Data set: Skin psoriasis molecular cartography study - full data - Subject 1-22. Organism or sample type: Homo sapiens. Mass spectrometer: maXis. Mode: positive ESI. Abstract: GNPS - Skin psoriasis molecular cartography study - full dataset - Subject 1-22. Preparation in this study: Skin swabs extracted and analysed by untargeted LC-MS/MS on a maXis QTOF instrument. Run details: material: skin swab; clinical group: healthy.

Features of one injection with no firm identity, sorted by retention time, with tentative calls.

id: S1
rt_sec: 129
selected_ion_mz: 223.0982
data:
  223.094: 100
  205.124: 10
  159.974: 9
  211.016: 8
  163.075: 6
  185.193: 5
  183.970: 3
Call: Ion formula probably C12H15O4+. A better scan would help confirm this.

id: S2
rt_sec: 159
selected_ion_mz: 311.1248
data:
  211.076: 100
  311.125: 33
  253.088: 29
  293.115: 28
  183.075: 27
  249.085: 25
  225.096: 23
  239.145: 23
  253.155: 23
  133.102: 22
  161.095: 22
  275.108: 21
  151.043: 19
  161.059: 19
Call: Ion formula probably C19H19O4+. A better scan would help confirm this.

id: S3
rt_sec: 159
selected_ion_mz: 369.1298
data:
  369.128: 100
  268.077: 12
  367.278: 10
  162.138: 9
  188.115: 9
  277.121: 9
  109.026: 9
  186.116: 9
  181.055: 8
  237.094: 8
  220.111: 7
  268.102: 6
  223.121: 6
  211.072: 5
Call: Ion formula probably C19H22NaO6+. Another ion of the same compound would help confirm this.

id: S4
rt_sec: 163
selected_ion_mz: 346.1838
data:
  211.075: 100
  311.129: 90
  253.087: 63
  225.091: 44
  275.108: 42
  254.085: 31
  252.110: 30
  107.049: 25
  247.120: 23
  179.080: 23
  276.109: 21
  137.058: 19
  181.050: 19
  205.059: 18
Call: Unassigned.

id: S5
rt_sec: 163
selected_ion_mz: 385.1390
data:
  324.121: 100  # C19H18NO4+
  306.113: 38  # C19H16NO3+
  385.140: 29  # C20H21N2O6+ (precursor)
  325.126: 23
  383.199: 20
  240.100: 18  # C15H14NO2+
  307.117: 15
  332.093: 13  # C20H14NO4+
  254.147: 12
  283.115: 9
  199.079: 9
  223.075: 9  # C15H11O2+
  200.078: 7
  326.139: 7  # C19H20NO4+
Call: Ion formula probably C20H21N2O6+. Estimated probability 0.58.
Structure candidates for C20H20N2O6 [M+H]+, most likely first: 0.44 COc1cc(Cc2nccc3cc(OC)c(OC)cc23)c([N+](=O)[O-])cc1OC; 0.56 something else

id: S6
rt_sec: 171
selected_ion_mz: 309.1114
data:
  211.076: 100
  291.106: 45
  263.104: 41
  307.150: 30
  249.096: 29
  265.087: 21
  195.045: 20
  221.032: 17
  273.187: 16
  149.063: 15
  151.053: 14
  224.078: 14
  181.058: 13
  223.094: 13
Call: Ion C19H17O4+, likely [M+H]+ of C19H16O4; structure open.

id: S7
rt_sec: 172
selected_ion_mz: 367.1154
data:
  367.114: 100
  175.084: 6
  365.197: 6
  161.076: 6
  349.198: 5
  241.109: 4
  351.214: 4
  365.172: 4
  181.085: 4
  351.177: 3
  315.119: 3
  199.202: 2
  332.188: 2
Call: Composition C19H20NaO6+; not identified further. Another ion of the same compound would help confirm this.

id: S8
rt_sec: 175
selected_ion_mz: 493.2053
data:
  295.132: 100  # C19H19O3+
  313.144: 95  # C19H21O4+
  315.158: 48  # C19H23O4+
  211.079: 42
  237.095: 38  # C9H17O7+
  231.082: 35
  253.091: 34  # C9H17O8+
  298.152: 31
  296.135: 31
  279.138: 26  # C19H19O2+
  297.147: 22  # C19H21O3+
  297.179: 21
  248.084: 19  # C17H12O2+•
  281.130: 19  # C22H17+
Call: Ion formula probably C25H33O10+. Estimated probability 0.90.

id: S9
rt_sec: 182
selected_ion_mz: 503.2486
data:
  209.154: 100  # C13H21O2+
  191.142: 36  # C13H19O+
  181.049: 19  # C9H9O4+
  133.103: 14
  371.216: 9
  210.157: 6
  137.093: 5
  107.082: 5
  344.102: 4
  84.085: 3
  440.159: 3
  182.048: 3
  97.027: 3
  138.103: 3
Call: Composition C24H39O11+; not identified further. A better scan would help confirm this. Estimated probability 0.96.

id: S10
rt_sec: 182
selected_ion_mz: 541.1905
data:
  181.050: 100  # C9H9O4+
  343.108: 37
  307.117: 16  # C16H19O6+
  199.059: 15  # C9H11O5+
  443.174: 13
  241.074: 12
  173.060: 10  # C11H9O2+
  387.131: 10
  375.156: 10  # C24H23O4+
  296.141: 9
  199.091: 9
  195.087: 9  # C7H15O6+
  219.102: 9  # C13H15O3+
  246.917: 9
Call: Ion formula probably C25H33O13+. Estimated probability 0.84.

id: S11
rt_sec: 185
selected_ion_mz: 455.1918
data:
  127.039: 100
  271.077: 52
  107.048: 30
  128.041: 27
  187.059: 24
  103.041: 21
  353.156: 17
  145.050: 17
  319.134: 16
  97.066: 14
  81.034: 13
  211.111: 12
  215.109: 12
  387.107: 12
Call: Ion formula probably C22H31O10+.

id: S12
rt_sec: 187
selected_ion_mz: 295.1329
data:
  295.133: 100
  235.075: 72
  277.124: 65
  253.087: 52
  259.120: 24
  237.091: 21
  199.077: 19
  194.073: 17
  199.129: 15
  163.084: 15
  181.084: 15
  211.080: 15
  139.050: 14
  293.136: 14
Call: Ion formula probably C19H19O3+.

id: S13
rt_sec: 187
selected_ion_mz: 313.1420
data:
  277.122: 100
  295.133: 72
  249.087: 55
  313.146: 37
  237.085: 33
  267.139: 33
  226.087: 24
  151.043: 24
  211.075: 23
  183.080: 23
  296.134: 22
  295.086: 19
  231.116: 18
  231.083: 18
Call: Ion C19H21O4+, likely [M+H]+ of C19H20O4; structure open. Some main peaks are unassigned, so the spectrum may be mixed.

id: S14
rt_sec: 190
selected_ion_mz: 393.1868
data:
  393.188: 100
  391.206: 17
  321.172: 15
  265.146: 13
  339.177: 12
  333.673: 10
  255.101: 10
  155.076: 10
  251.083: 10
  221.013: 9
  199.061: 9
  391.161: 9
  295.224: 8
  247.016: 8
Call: Composition C19H30NaO7+; not identified further. Another ion of the same compound would help confirm this.

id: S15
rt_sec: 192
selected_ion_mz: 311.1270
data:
  311.126: 100  # C19H19O4+ (precursor)
  237.090: 91  # C16H13O2+
  291.096: 31
  275.104: 23  # C19H15O2+
  263.106: 22  # C18H15O2+
  211.076: 16  # C14H11O2+
  235.073: 13  # C16H11O2+
  251.117: 13
  238.091: 12
  199.071: 12
  241.088: 12
  249.089: 11  # C17H13O2+
  245.095: 10  # C18H13O+
  257.092: 10
Call: Ion C19H19O4+, likely [M+H]+ of C19H18O4; structure open. Estimated probability 0.77.
